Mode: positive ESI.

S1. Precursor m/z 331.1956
Intermediate [5-20%]: 70.0641 [C4H8N+], 83.0587 [C4H7N2+], 116.0690 [C5H10NO2+], 120.0771, 123.0408 [C5H5N3O+•], 128.0690 [C6H10NO2+], 130.0830, 152.0700 [C8H10NO2+], 154.0943, 156.0776, 169.0968, 173.0908 [C7H13N2O3+], 180.0891, 182.0909 [C8H12N3O2+], 183.0751 [C8H11N2O3+], 197.1280, 217.1164 [C9H17N2O4+], 223.0429, 285.1813 | Dominant [20-100%]: 72.0793 [C4H10N+], 84.0431 [C4H6NO+], 84.0796 [C5H10N+], 86.0946 [C5H12N+], 102.0524, 110.0684, 127.0853 [C6H11N2O+], 129.0999 [C6H13N2O+], 132.1001 [C6H14NO2+], 141.1004 [C7H13N2O+], 149.0574 [C9H9O2+], 155.0818, 185.1612, 186.1203 [C8H16N3O2+], 187.1053 [C8H15N2O3+], 329.1840, 329.2068
Interpretation: C14H27N4O5+; most likely C14H26N4O5 as [M+H]+. No structure assigned. This scan alone may not settle the call. Estimated probability 0.89. Retention time: 0.9 min.

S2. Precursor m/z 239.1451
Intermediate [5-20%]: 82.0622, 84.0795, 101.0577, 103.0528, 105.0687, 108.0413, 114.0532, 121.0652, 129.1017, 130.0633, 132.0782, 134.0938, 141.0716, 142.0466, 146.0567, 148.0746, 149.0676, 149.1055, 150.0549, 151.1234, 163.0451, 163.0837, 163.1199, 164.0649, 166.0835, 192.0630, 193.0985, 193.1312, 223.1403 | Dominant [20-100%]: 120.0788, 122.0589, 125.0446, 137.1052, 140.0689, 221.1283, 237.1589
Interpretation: Possibly a dimer of the ion at 120.0788. Small ions: 114.0532 C5H8NO2+, 105.0687 C8H9+, 84.0795 C5H10N+. Possible markers: 84.0795 (lysine or pipecolate immonium). No formula scored well. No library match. Retention time: 1.0 min.

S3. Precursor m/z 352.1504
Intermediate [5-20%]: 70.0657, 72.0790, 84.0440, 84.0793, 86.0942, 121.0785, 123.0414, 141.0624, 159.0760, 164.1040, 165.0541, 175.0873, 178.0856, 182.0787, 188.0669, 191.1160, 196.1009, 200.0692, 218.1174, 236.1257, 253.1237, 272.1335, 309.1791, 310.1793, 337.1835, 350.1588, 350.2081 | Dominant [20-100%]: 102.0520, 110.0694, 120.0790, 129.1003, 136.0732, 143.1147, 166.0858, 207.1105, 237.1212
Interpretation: Small ions: 120.0790 C8H10N+, 110.0694 C5H8N3+, 86.0942 C5H12N+, 84.0793 C5H10N+, 84.0440 C4H6NO+, 72.0790 C4H10N+. Possible markers: 120.0790 (phenylalanine immonium), 110.0694 (histidine immonium), 86.0942 (leucine or isoleucine immonium). No formula scored well. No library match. Retention time: 1.2 min.

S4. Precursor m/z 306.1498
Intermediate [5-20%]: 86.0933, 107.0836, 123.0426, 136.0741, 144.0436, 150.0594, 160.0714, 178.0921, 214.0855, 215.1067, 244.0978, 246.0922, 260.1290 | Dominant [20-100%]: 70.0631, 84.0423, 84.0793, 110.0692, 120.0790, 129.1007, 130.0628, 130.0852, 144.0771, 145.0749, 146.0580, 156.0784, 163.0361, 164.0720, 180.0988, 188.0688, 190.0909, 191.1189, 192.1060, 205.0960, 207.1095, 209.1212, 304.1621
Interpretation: Small ions: 156.0784 C11H10N+, 130.0852 C6H12NO2+, 120.0790 C8H10N+, 84.0793 C5H10N+, 70.0631 C4H8N+. Possible markers: 120.0790 (phenylalanine immonium), 84.0793 (lysine or pipecolate immonium), 70.0631 (proline immonium). No formula scored well. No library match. Retention time: 1.7 min.

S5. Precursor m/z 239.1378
Minor [0-5%]: 86.0962 [C5H12N+], 109.0633, 223.1063 [C11H15N2O3+ loss of CH4] | Intermediate [5-20%]: 84.0805 [C5H10N+], 108.0620, 108.0787 [C7H10N+], 110.0678, 118.0641 [C8H8N+], 119.0563, 121.0665, 122.0608, 124.0717, 129.0983, 131.0462, 137.1017, 138.0876, 139.1207 [C8H15N2+], 140.0696 [C7H10NO2+ loss of C5H9NO], 147.0910 [C9H11N2+ loss of C3H8O3], 149.0613, 149.1032, 152.0704, 164.1060 [C10H14NO+ loss of C2H5NO2], 175.0758, 176.0141, 176.1239, 177.0982, 177.1392, 194.0252, 222.1298, 239.1369 [C12H19N2O3+ precursor] | Dominant [20-100%]: 107.0580 [C6H7N2+], 120.0776, 175.1204 [C11H15N2+ loss of CH2O2 + H2O], 221.1262 [C12H17N2O2+ loss of H2O], 237.1594
Interpretation: Composition C12H19N2O3+; not identified further. Likely class: Carboxylic acids and derivatives. This scan alone may not settle the call. Estimated probability 0.93. Retention time: 2.2 min.

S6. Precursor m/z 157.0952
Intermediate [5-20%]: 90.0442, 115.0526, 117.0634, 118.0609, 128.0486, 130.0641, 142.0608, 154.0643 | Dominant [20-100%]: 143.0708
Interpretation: Small ions: 117.0634 C4H9N2O2+. No formula scored well. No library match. Retention time: 2.3 min.

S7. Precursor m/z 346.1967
Intermediate [5-20%]: 110.0694 [C5H8N3+], 130.0856 [C6H12NO2+], 132.1003 [C6H14NO2+], 136.0746 [C8H10NO+], 152.0683 [C8H10NO2+], 156.1016, 169.0956 [C8H13N2O2+], 173.1263 [C8H17N2O2+], 177.1086, 183.1109 [C9H15N2O2+], 184.1099 [C13H14N+], 188.1109, 190.0925, 200.1377 [C9H18N3O2+], 211.0860, 212.0921 [C13H12N2O+•], 226.1198, 241.1531 [C12H21N2O3+], 254.0802, 327.2010, 331.1284 | Dominant [20-100%]: 72.0800 [C4H10N+], 84.0789 [C5H10N+], 86.0956 [C5H12N+], 89.0575, 120.0787 [C8H10N+], 127.0854 [C6H11N2O+], 129.1008 [C6H13N2O+], 133.0831, 141.0996 [C7H13N2O+], 142.0842 [C7H12NO2+], 166.0844 [C9H12NO2+], 187.1056 [C8H15N2O3+], 201.1210 [C9H17N2O3+], 231.1111 [C13H15N2O2+], 237.0555
Interpretation: C15H28N3O6+; most likely C15H27N3O6 as [M+H]+. No structure assigned. Estimated probability 0.99. Retention time: 2.4 min.
Structure candidates for C15H27N3O6 [M+H]+, most likely first: Asp-Val-Leu, CC(C)CC(NC(=O)C(NC(=O)C(N)CC(=O)O)C(C)C)C(=O)O: 0.07 | Leu-Asp-Val, CC(C)CC(N)C(=O)NC(CC(=O)O)C(=O)NC(C(=O)O)C(C)C: 0.04 | Asp-Ile-Val, CCC(C)C(NC(=O)C(N)CC(=O)O)C(=O)NC(C(=O)O)C(C)C: 0.04 | Asp-Val-Ile, CCC(C)C(NC(=O)C(NC(=O)C(N)CC(=O)O)C(C)C)C(=O)O: 0.04 | something else: 0.81

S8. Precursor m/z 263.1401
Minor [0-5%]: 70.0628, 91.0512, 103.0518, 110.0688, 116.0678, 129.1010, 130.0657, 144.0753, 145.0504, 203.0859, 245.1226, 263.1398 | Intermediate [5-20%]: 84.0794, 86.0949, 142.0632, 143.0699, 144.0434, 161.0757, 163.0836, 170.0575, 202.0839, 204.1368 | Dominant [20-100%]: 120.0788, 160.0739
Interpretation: Best ion formula, uncertain: C11H23N2O3S+. This spectrum alone may not be enough to confirm it. Much of the strong signal is not assigned to this ion. Retention time: 2.6 min.

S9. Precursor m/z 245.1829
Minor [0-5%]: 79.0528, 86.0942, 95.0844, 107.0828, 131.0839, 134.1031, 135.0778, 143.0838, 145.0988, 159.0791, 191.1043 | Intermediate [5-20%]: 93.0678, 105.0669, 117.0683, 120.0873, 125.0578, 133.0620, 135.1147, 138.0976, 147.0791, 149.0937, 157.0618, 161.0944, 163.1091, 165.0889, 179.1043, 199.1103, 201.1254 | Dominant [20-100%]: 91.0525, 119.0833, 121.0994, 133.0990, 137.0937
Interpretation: No formula scored well. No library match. Retention time: 2.8 min.

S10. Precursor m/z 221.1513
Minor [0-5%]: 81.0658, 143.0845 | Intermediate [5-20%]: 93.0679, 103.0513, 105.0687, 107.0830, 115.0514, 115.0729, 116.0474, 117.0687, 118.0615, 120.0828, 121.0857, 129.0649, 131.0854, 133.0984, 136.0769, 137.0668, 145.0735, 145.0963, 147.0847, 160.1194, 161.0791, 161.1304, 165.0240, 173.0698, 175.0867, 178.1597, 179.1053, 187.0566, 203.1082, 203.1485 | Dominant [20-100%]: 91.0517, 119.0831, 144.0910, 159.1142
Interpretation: Small ions: 161.1304 C12H17+, 117.0687 C9H9+, 105.0687 C8H9+. Tentative formulas, best first: C14H21O2+ 0.23. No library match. Retention time: 3.0 min.

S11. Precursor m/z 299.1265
Minor [0-5%]: 119.0816, 151.1128, 161.0621, 200.1374, 214.1520, 220.0858, 228.1357, 229.1364, 242.1568, 249.0893 [C17H13O2+ loss of CH6O2], 297.2563 | Intermediate [5-20%]: 79.0550, 108.0499, 109.0973, 115.0533 [C9H7+], 117.0643, 121.0633 [C8H9O+], 131.0843 [C10H11+], 134.0652, 145.0991 [C11H13+], 147.0800, 159.0773, 174.0699, 245.0956, 248.0815, 256.1301, 263.1062, 270.1462, 272.1638, 273.1631, 286.0492 | Dominant [20-100%]: 105.0679 [C8H9+], 107.0473 [C7H7O+], 133.0625 [C9H9O+], 145.0636 [C10H9O+], 271.1553
Interpretation: [M+H]+ of C18H18O4; best candidate, uncertain: Enterolactone, O=C1OCC(Cc2cccc(O)c2)C1Cc1cccc(O)c1. Estimated probability 0.58. Retention time: 4.0 min.
Structure candidates for C18H18O4 [M+H]+, most likely first: Enterolactone, O=C1OCC(Cc2cccc(O)c2)C1Cc1cccc(O)c1: 0.58 | 4,5-bis[(3-hydroxyphenyl)methyl]oxolan-3-one, O=C1COC(Cc2cccc(O)c2)C1Cc1cccc(O)c1: 0.13 | something else: 0.29

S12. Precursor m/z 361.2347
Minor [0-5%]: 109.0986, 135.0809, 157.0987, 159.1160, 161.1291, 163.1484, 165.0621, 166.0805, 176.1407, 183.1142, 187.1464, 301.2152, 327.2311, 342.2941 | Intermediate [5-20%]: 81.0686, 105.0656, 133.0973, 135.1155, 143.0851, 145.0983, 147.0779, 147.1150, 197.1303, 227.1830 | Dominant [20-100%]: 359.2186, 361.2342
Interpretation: Small ions: 147.1150 C11H15+, 135.1155 C10H15+, 81.0686 C6H9+. No formula scored well. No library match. Retention time: 4.7 min.

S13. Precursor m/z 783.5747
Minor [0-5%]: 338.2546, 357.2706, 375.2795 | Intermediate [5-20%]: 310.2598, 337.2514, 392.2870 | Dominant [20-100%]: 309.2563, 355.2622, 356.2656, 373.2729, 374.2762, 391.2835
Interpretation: Best ion formula, uncertain: C48H79O8+. This spectrum alone may not be enough to confirm it. Retention time: 4.8 min.

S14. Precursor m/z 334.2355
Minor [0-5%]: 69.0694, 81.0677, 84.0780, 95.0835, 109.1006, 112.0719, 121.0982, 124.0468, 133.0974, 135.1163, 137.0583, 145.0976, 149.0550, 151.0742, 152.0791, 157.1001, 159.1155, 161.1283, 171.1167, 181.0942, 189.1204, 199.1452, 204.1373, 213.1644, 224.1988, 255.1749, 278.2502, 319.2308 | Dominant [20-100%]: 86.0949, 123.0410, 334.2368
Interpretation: Small ions: 159.1155 C12H15+, 157.1001 C12H13+, 135.1163 C10H15+, 109.1006 C8H13+, 86.0949 C5H12N+, 69.0694 C5H9+. Possible markers: 86.0949 (leucine or isoleucine immonium). No formula scored well. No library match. Retention time: 4.9 min.

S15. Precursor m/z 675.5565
Minor [0-5%]: 121.0986, 135.1147 [C10H15+], 147.1150, 149.1306 [C11H17+], 153.1255, 161.1298 [C12H17+], 167.1418, 175.1461, 189.1631, 243.2092, 275.1986 [C18H27O2+], 281.2469, 300.2601, 359.2847, 363.2887 | Intermediate [5-20%]: 195.1354 [C12H19O2+], 215.1770 [C16H23+], 247.2395 [C18H31+], 263.1991 [C17H27O2+], 265.2507 [C18H33O+], 283.2617 [C18H35O2+], 299.2562 [C18H35O3+], 321.2399 [C20H33O3+], 339.2655 [C24H35O+], 355.2608 [C24H35O2+], 377.2660 [C23H37O4+] | Dominant [20-100%]: 357.2771 [C24H37O2+], 358.2815
Interpretation: C42H75O6+; most likely C42H74O6 as [M+H]+. No structure assigned. Likely class: Steroids and steroid derivatives. Estimated probability 0.85. Retention time: 6.2 min.
Structure candidates for C42H74O6 [M+H]+, most likely first: CCCCCCC(O)CCCCCCCCCCC(=O)OC1CCC2(C)C(CCC3C2CC(O)C2(C)C(C(C)CCC(=O)O)CCC32)C1 (in silico): 0.08 | CCCCCCC(O)CCCCCCCCCCC(=O)OC1CCC2(C)C(C1)CC(O)C1C2CCC2(C)C(C(C)CCC(=O)O)CCC12 (in silico): 0.06 | something else: 0.86

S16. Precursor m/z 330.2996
Intermediate [5-20%]: 67.0537 [C5H7+], 83.0835 [C6H11+], 85.0629 [C5H9O+], 91.0540 [C7H7+], 107.0833 [C8H11+], 111.1142, 121.0968, 142.1267, 149.1321, 151.1478, 155.1386, 161.1297 [C12H17+], 163.1465 [C12H19+], 165.1234, 179.1404 [C12H19O+], 181.1539, 183.1711 [C12H23O+], 207.1743, 236.2395, 281.2471, 299.2593 | Dominant [20-100%]: 71.0849 [C5H11+], 81.0693 [C6H9+], 95.0843 [C7H11+], 97.0984, 109.0988 [C8H13+], 119.0827, 123.1151 [C9H15+], 133.0984 [C10H13+], 137.1304 [C10H17+], 141.1253 [C9H17O+], 169.1567 [C11H21O+], 235.2419, 245.2281, 253.2513 [C17H33O+ loss of C2H7NO2], 263.2352 [C18H31O+ loss of CH9NO2]
Interpretation: C19H40NO3+; most likely C19H36O3 as [M+NH4]+. No structure assigned. Likely class: Fatty Acyls. Estimated probability 0.89. Retention time: 6.9 min.

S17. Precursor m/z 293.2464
Minor [0-5%]: 105.0685 [C8H9+], 117.0708, 145.1013, 175.1433, 237.1044 | Intermediate [5-20%]: 79.0537 [C6H7+], 82.0718, 90.9759, 96.0889, 97.0632 [C6H9O+], 107.0836 [C8H11+], 109.0620, 119.0841 [C9H11+], 121.0988 [C9H13+], 124.1182, 131.0853, 133.1040, 135.1139, 147.1120, 149.1269, 159.1152 [C12H15+], 161.1304 [C12H17+], 163.1465 [C12H19+], 173.1288, 179.0684, 235.0938, 243.2084 [C18H27+ loss of CH6O2], 261.2209 | Dominant [20-100%]: 67.0530 [C5H7+], 81.0683 [C6H9+], 93.0678 [C7H9+], 95.0838 [C7H11+], 109.0986, 123.1142 [C9H15+]
Interpretation: Tentatively the lipid FA 18:3 methyl ester (C19H32O2, [M+H]+). Estimated probability 0.81. Retention time: 7.1 min.

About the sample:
Organism or sample type: Homo sapiens
Instrument: maXis
Study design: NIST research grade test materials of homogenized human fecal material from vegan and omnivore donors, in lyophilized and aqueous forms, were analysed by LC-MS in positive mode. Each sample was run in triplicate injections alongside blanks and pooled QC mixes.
Method: positive polarity, maXis Q-TOF
Material: homogenized human fecal material
Study: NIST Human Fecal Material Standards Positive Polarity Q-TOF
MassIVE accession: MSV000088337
